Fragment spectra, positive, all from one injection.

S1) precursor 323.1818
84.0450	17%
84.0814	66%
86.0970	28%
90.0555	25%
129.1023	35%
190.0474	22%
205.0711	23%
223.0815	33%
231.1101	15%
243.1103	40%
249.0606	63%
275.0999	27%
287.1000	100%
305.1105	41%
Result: Small ions: 129.1023 C6H13N2O+, 90.0555 C3H8NO2+, 86.0970 C5H12N+, 84.0814 C5H10N+, 84.0450 C4H6NO+. Commonly read as 86.0970 (leucine or isoleucine immonium), 84.0814 (lysine or pipecolate immonium), 84.0450 (glutamate or glutamine fragment), though other structures fit. No formula scored well. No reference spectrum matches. Elutes at 60 s.

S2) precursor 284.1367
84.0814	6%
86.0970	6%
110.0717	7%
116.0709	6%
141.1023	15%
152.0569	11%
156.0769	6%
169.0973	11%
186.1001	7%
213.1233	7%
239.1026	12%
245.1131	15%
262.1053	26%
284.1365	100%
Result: Small ions: 169.0973 C8H13N2O2+, 156.0769 C6H10N3O2+, 141.1023 C7H13N2O+, 116.0709 C5H10NO2+, 110.0717 C5H8N3+, 86.0970 C5H12N+. Commonly read as 110.0717 (histidine immonium), 86.0970 (leucine or isoleucine immonium), though other structures fit. No formula scored well. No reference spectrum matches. Elutes at 62 s.

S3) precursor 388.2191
84.0450	58% (C4H6NO+)
84.0814	92% (C5H10N+)
86.0970	73% (C5H12N+)
101.0714	50% (C4H9N2O+)
129.0660	36% (C5H9N2O2+)
129.1024	100% (C6H13N2O+)
130.0501	57% (C5H8NO3+)
143.1180	72% (C7H15N2O+)
147.0765	99% (C5H11N2O3+)
171.1128	40% (C8H15N2O2+)
196.1445	58% (C10H18N3O+)
197.1284	46% (C10H17N2O2+)
200.1031	56% (C8H14N3O3+)
370.2086	35% (C16H28N5O5+ loss of H2O)
Result: [M+H]+ of C16H29N5O6; a weak lead is Gln-Leu-Gln, CC(C)CC(NC(=O)C(N)CCC(N)=O)C(=O)NC(CCC(N)=O)C(=O)O or something close to it. Elutes at 62 s.
Chance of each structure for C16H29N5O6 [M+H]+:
  Gln-Leu-Gln, CC(C)CC(NC(=O)C(N)CCC(N)=O)C(=O)NC(CCC(N)=O)C(=O)O: 14%
  none of these: 86%

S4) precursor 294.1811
84.0450	3%
84.0814	100% (C5H10N+)
86.0970	5% (C5H12N+)
101.1077	4% (C5H13N2+)
120.0810	11% (C8H10N+)
129.1024	30% (C6H13N2O+)
130.0500	4%
130.0864	5% (C6H12NO2+)
147.0764	5% (C5H11N2O3+)
147.1128	10% (C6H15N2O2+)
277.1545	9% (C15H21N2O3+ loss of NH3)
294.1808	18% (precursor)
Result: [M+H]+ of C15H23N3O3; a weak lead is Lysylphenylalanine, NCCCCC(N)C(=O)NC(Cc1ccccc1)C(=O)O or something close to it. Elutes at 66 s.
Chance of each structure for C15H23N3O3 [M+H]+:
  Lysylphenylalanine, NCCCCC(N)C(=O)NC(Cc1ccccc1)C(=O)O: 58%
  phenylalanyllysine, NCCCCC(NC(=O)C(N)Cc1ccccc1)C(=O)O: 6%
  none of these: 36%

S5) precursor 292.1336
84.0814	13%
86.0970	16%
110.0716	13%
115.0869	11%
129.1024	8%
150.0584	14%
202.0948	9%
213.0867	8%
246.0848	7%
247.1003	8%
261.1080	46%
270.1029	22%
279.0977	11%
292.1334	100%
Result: Small ions: 129.1024 C6H13N2O+, 115.0869 C5H11N2O+, 110.0716 C5H8N3+, 86.0970 C5H12N+. Commonly read as 110.0716 (histidine immonium), 86.0970 (leucine or isoleucine immonium), though other structures fit. No formula scored well. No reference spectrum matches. Elutes at 69 s.

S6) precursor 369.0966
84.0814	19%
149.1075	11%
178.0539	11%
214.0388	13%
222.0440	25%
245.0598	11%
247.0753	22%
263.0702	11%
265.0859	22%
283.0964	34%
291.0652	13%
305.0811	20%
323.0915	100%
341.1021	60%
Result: Losses from the precursor: CO to 341.1021, CH2O2 to 323.0915, CH2O2 + H2O to 305.0811, C3H2O3 to 283.0964. Tentative formulas, best first: C12H21N2O9S+, score 0.57. If right, neutral C12H20N2O9S, [M+H]+. Assuming C12H21N2O9S+: assigned ions: 341.1021 C11H21N2O8S+, 323.0915 C11H19N2O7S+, 305.0811 C11H17N2O6S+, 291.0652 C10H15N2O6S+, 283.0964 C9H19N2O6S+, 265.0859 C9H17N2O5S+, 263.0702 C9H15N2O5S+, 247.0753 C9H15N2O4S+, 245.0598 C9H13N2O4S+, 222.0440 C7H12NO5S+, 214.0388 C5H12NO6S+, 178.0539 C6H12NO3S+, 149.1075 C9H13N2+, 84.0814 C5H10N+. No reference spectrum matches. Elutes at 77 s.

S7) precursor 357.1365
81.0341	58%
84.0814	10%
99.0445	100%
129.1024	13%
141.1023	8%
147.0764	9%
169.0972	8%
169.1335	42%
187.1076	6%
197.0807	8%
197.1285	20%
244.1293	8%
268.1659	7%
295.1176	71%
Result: Small ions: 169.0972 C8H13N2O2+, 147.0764 C5H11N2O3+, 141.1023 C7H13N2O+, 129.1024 C6H13N2O+, 99.0445 C5H7O2+. No formula scored well. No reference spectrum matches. Elutes at 78 s.

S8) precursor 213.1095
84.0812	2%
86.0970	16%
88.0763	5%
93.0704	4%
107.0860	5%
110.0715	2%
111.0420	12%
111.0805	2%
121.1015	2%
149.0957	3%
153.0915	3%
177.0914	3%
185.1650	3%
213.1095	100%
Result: Small ions: 110.0715 C5H8N3+. No formula scored well. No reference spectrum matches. Elutes at 78 s.

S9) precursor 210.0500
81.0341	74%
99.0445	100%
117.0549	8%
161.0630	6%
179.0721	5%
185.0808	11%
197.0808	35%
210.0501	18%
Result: Small ions: 117.0549 C5H9O3+, 99.0445 C5H7O2+. No formula scored well. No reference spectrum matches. Elutes at 80 s.

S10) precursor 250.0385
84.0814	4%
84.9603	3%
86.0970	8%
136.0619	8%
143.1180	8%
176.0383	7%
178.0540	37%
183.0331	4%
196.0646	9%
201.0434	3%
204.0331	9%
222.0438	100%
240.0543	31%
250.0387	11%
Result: Likely calcium adduct ion: CaC10H12NO4+. Elutes at 80 s.

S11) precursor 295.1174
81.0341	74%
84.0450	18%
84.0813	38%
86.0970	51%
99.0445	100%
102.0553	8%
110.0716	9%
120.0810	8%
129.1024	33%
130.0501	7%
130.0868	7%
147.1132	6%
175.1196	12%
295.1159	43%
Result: Small ions: 147.1132 C6H15N2O2+, 130.0868 C6H12NO2+, 130.0501 C5H8NO3+, 129.1024 C6H13N2O+, 120.0810 C8H10N+, 110.0716 C5H8N3+, 102.0553 C4H8NO2+, 99.0445 C5H7O2+, 86.0970 C5H12N+, 84.0813 C5H10N+. Commonly read as 86.0970 (leucine or isoleucine immonium), 84.0813 (lysine or pipecolate immonium), though other structures fit. No formula scored well. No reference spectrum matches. Elutes at 81 s.

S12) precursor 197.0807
81.0341	82% (C5H5O+)
93.0704	20% (C7H9+)
95.0859	17% (C7H11+)
99.0445	30% (C5H7O2+ loss of C5H6O2)
105.0703	17% (C8H9+ loss of C2H4O4)
107.0859	32% (C8H11+ loss of C2H2O4)
109.0651	15% (C7H9O+ loss of C3H4O3)
133.1012	46%
135.1169	48%
137.0961	19%
151.1118	18%
161.0961	32%
169.1337	22%
179.1065	100%
Result: Ion formula C10H13O4+; adduct and structure open. Elutes at 82 s.

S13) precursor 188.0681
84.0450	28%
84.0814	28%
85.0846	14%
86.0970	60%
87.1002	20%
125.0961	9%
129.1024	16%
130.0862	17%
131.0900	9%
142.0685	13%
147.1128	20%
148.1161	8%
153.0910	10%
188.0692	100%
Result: No formula scored well. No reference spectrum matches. Elutes at 83 s.

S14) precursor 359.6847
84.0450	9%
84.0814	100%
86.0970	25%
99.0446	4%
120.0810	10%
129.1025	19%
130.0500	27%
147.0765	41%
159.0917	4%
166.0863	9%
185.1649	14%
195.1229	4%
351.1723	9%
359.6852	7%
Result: Small ions: 147.0765 C5H11N2O3+, 130.0500 C5H8NO3+, 129.1025 C6H13N2O+, 120.0810 C8H10N+, 86.0970 C5H12N+, 84.0450 C4H6NO+. Commonly read as 86.0970 (leucine or isoleucine immonium), though other structures fit. No formula scored well. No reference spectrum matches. Elutes at 83 s.

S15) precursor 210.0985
81.0341	72% (C5H5O+)
99.0445	100% (C5H7O2+)
100.0477	3%
117.0548	8%
126.0662	3%
161.0630	6%
179.0720	4%
185.0808	11%
195.0750	15% (C7H9N5O2+•)
197.0807	34%
210.0984	87% (precursor)
Result: Likely formula C8H11N5O2 ([M+H]+, ion C8H12N5O2+). Class: Imidazopyrimidines. Elutes at 91 s.

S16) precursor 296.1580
84.0450	4% (C4H6NO+)
84.0814	10% (C5H10N+)
86.0971	9% (C5H12N+)
110.0717	2% (C5H8N3+)
112.0372	19% (C3H7NNaO2+)
120.0810	26% (C8H10N+)
121.0844	31%
129.1024	5% (C6H13N2O+)
148.0605	4% (C5H10NO4+)
164.0682	9% (C7H11NNaO2+)
164.0931	2%
207.1104	3% (C9H16N2NaO2+ loss of C3H7NO2)
225.1209	24% (C9H18N2NaO3+ loss of C3H5NO)
296.1586	100% (precursor)
Result: Likely formula C12H23N3O4 ([M+Na]+, ion C12H23N3NaO4+). Elutes at 92 s.

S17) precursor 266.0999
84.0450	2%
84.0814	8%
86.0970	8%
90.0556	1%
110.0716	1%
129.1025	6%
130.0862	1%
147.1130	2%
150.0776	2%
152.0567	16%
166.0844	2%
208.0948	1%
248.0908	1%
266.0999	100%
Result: Small ions: 150.0776 C6H8N5+, 147.1130 C6H15N2O2+, 130.0862 C6H12NO2+, 129.1025 C6H13N2O+, 110.0716 C5H8N3+, 84.0814 C5H10N+. Commonly read as 84.0814 (lysine or pipecolate immonium), though other structures fit. No formula scored well. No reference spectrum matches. Elutes at 94 s.

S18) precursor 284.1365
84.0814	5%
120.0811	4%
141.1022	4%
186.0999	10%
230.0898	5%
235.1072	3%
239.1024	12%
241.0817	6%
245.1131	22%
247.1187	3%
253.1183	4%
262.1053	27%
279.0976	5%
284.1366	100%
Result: Small ions: 141.1022 C7H13N2O+, 120.0811 C8H10N+. Commonly read as 120.0811 (phenylalanine immonium), though other structures fit. No formula scored well. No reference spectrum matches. Elutes at 95 s.

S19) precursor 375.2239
86.0970	100% (C5H12N+)
118.0866	26% (C5H12NO2+)
129.1024	27% (C6H13N2O+)
143.1179	37% (C7H15N2O+)
145.0972	47% (C6H13N2O2+)
157.1337	30% (C8H17N2O+)
169.0972	50% (C8H13N2O2+)
173.0922	90% (C7H13N2O3+)
187.1077	38% (C8H15N2O3+)
189.1233	42% (C8H17N2O3+)
191.1026	56% (C7H15N2O4+)
240.1342	35% (C11H18N3O3+)
244.1292	32% (C10H18N3O4+)
375.2241	32% (precursor)
Result: Best ion formula, uncertain: C16H31N4O6+. Elutes at 98 s.

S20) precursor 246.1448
86.0970	39% (C5H12N+)
87.0558	48% (C3H7N2O+)
110.0240	27% (C5H4NO2+)
113.1076	12% (C6H13N2+)
132.1020	22% (C6H14NO2+)
141.1022	70% (C7H13N2O+)
166.0863	100% (C9H12NO2+ loss of CH8N2O2)
183.1129	14% (C9H15N2O2+ loss of CH5NO2)
187.1077	60% (C8H15N2O3+ loss of C2H5NO)
200.1394	27% (C9H18N3O2+ loss of CH2O2)
211.1082	11% (C10H15N2O3+ loss of H2O + NH3)
212.0917	97%
229.1184	43% (C10H17N2O4+ loss of NH3)
246.1471	16% (precursor)
Result: [M+H]+ of C10H19N3O4; a weak lead is Asn-Leu, CC(C)CC(NC(=O)C(N)CC(N)=O)C(=O)O or something close to it. Elutes at 101 s.
Chance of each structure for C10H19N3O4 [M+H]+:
  Asn-Leu, CC(C)CC(NC(=O)C(N)CC(N)=O)C(=O)O: 40%
  Asparaginyl-Isoleucine, CCC(C)C(NC(=O)C(N)CC(N)=O)C(=O)O: 5%
  none of these: 55%

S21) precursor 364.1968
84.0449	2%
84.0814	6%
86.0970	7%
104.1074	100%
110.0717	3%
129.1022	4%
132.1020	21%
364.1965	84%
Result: Small ions: 132.1020 C6H14NO2+, 104.1074 C5H14NO+. Commonly read as 104.1074 (choline), though other structures fit. Tentative formulas, best first: C16H30NO8+, score 0.53. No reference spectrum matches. Elutes at 106 s.

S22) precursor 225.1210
84.0813	7% (C5H10N+)
85.0291	6% (C4H5O2+)
99.0446	6% (C5H7O2+)
109.1015	5% (C8H13+)
112.0373	18% (C3H7NNaO2+)
120.0811	25% (C8H10N+)
121.0845	12%
121.1014	5% (C9H13+)
122.0879	10%
123.1170	6% (C9H15+)
154.0840	5% (C6H13NNaO2+ loss of C3H5NO)
189.1277	5%
207.1370	7%
225.1216	100% (precursor)
Result: Likely formula C9H18N2O3 ([M+Na]+, ion C9H18N2NaO3+). A better scan would help confirm this. Elutes at 110 s.

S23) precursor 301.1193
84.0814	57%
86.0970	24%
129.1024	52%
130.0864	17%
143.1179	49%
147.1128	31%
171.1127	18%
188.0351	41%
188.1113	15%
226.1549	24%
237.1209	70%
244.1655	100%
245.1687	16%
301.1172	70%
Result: Small ions: 147.1128 C6H15N2O2+, 143.1179 C7H15N2O+, 130.0864 C6H12NO2+, 129.1024 C6H13N2O+, 86.0970 C5H12N+, 84.0814 C5H10N+. Commonly read as 86.0970 (leucine or isoleucine immonium), 84.0814 (lysine or pipecolate immonium), though other structures fit. No formula scored well. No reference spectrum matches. Elutes at 113 s.

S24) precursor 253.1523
84.0451	2% (C4H6NO+)
84.0814	11% (C5H10N+)
86.0970	8% (C5H12N+)
110.0717	4%
120.0811	7% (C8H10N+)
121.0845	2%
129.1024	8% (C6H13N2O+)
136.0759	2% (C8H10NO+)
137.0457	1%
140.0683	19% (C5H11NNaO2+)
147.1132	1% (C6H15N2O2+)
154.0839	10% (C6H13NNaO2+ loss of C5H9NO)
179.0895	1%
253.1521	100% (precursor)
Result: Likely formula C11H22N2O3 ([M+Na]+, ion C11H22N2NaO3+). This ion alone may not settle the call. Elutes at 120 s.

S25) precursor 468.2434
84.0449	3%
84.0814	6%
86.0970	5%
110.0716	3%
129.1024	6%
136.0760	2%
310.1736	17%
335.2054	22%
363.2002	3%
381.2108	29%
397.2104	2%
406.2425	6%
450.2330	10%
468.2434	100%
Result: Losses from the precursor: H2O to 450.2330. Small ions: 136.0760 C8H10NO+, 129.1024 C6H13N2O+, 110.0716 C5H8N3+, 84.0449 C4H6NO+. No formula scored well. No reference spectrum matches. Elutes at 124 s.

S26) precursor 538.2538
84.0814	53% (C5H10N+)
86.0970	56% (C5H12N+)
129.1024	54% (C6H13N2O+)
143.1180	100% (C7H15N2O+)
171.1129	63% (C8H15N2O2+)
185.0923	30% (C8H13N2O3+)
231.0807	26%
249.0904	44%
286.1398	29% (C12H20N3O5+)
318.1481	56% (C13H24N3O4S+)
350.1383	62% (C13H24N3O6S+)
368.1489	26% (C13H26N3O7S+)
502.2339	25% (C21H36N5O7S+ loss of 2 H2O)
520.2430	41% (C21H38N5O8S+ loss of H2O)
Result: Best ion formula, uncertain: C21H40N5O9S+. Elutes at 125 s.

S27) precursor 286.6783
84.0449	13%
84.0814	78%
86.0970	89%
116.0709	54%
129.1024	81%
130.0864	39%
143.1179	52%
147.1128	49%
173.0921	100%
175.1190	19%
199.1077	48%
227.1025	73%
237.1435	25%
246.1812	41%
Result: Small ions: 86.0970 C5H12N+, 84.0814 C5H10N+, 84.0449 C4H6NO+. Commonly read as 86.0970 (leucine or isoleucine immonium), 84.0814 (lysine or pipecolate immonium), though other structures fit. No formula scored well. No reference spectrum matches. Elutes at 127 s.

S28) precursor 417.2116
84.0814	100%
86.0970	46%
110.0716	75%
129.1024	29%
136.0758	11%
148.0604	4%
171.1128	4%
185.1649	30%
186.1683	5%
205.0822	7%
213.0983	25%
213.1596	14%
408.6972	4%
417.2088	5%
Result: Small ions: 136.0758 C8H10NO+, 129.1024 C6H13N2O+, 110.0716 C5H8N3+, 86.0970 C5H12N+. Commonly read as 110.0716 (histidine immonium), 86.0970 (leucine or isoleucine immonium), though other structures fit. No formula scored well. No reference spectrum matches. Elutes at 128 s.

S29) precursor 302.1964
81.0704	5% (C6H9+)
84.0451	3%
84.0814	11% (C5H10N+)
86.0970	100% (C5H12N+)
102.0918	72% (C5H12NO+)
116.0709	5% (C5H10NO2+)
123.1170	20% (C9H15+)
129.1024	8%
159.1128	3%
185.1649	77%
189.1241	7%
203.1390	5%
213.1597	26%
302.1963	47% (precursor)
Result: Best ion formula, uncertain: C15H28NO5+. Elutes at 131 s.
Chance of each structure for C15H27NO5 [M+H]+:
  CC1(C)CC(OC(=O)CCC(=O)O)CC(C)(C)N1CCO: 18%
  CCON1C(C)(C)CC(OC(=O)CCC(=O)O)CC1(C)C: 5%
  none of these: 77%

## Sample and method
Organism listed for the study: Lingulodinium
MS platform: Q Exactive
Study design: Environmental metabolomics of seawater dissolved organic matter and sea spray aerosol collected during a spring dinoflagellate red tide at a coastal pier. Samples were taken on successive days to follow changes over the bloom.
Sample metadata: method: positive mode; setting: coastal pier, red tide bloom; material: seawater dissolved organic matter (PPL extracted)
Study: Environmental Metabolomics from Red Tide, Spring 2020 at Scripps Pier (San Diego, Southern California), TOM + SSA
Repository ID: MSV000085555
